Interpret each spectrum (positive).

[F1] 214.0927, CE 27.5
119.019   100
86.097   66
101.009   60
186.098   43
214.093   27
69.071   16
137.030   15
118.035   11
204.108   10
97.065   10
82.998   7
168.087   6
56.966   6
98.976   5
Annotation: Precursor loses CO to 186.098.

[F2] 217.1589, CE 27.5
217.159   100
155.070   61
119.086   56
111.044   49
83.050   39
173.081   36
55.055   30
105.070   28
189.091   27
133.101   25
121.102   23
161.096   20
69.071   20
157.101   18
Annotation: The ion is C15H21O+. (p = 1.00).
Peaks:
55.055 C4H7+
69.071 C5H9+
83.050 C5H7O+
105.070 C8H9+
119.086 C9H11+ (C6H10O lost)
121.102 C9H13+ (C6H8O lost)
133.101 C10H13+ (C5H8O lost)
157.101 C12H13+ (C3H8O lost)
161.096 C11H13O+ (C4H8 lost)
217.159 C15H21O+ (precursor)

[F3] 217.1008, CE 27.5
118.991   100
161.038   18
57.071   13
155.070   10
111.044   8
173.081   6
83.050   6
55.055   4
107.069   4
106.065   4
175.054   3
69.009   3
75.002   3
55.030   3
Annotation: Precursor loses C4H8 to 161.038. Small ions: 111.044 C6H7O2+, 83.050 C5H7O+. Candidate ion formulas, none certain: C9H17N2O2S+ (60% of fragment height).

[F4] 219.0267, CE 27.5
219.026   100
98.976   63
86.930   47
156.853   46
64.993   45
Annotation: Likely inorganic or metal-containing ion. (p = 0.65).

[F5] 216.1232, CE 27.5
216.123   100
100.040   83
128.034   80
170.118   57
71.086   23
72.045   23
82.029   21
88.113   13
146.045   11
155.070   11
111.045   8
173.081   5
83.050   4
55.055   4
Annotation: Likely formula C10H17NO4 ([M+H]+, ion C10H18NO4+). (p = 0.85).
Peaks:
55.055 C4H7+
71.086 C5H11+
72.045 C3H6NO+
82.029 C4H4NO+
83.050 C5H7O+
88.113 C5H14N+
100.040 C4H6NO2+
111.045 C6H7O2+
128.034 C5H6NO3+ (C5H12O lost)
146.045 C5H8NO4+ (C5H10 lost)
155.070 C8H11O3+ (C2H7NO lost)
170.118 C9H16NO2+ (CH2O2 lost)
173.081 C8H13O4+ (C2H5N lost)
216.123 C10H18NO4+ (precursor)

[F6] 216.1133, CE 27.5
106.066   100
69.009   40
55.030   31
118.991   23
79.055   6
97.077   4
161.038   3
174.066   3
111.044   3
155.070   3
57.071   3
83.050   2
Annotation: Likely formula C12H13N3O ([M+H]+, ion C12H14N3O+). (p = 0.79).
Peaks:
55.030 C2H3N2+
69.009 C2HN2O+
79.055 C6H7+
106.066 C7H8N+

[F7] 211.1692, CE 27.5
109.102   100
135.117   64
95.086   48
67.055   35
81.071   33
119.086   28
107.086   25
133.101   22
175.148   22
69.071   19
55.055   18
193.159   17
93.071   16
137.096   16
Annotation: Likely formula C13H22O2 ([M+H]+, ion C13H23O2+). (p = 0.83).
Peaks:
55.055 C4H7+
67.055 C5H7+
69.071 C5H9+
81.071 C6H9+
93.071 C7H9+
95.086 C7H11+
107.086 C8H11+
109.102 C8H13+
133.101 C10H13+ (C3H10O2 lost)
135.117 C10H15+ (C3H8O2 lost)
137.096 C9H13O+ (C4H10O lost)
175.148 C13H19+ (2 H2O lost)
193.159 C13H21O+ (H2O lost)

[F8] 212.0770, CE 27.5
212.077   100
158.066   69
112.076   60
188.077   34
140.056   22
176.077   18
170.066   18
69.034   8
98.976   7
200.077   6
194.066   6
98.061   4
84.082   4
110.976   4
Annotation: Precursor loses C2H2O to 170.066.

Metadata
Organism listed for the study: Adiantum capillus-veneris
Acquired on: Q Exactive
Data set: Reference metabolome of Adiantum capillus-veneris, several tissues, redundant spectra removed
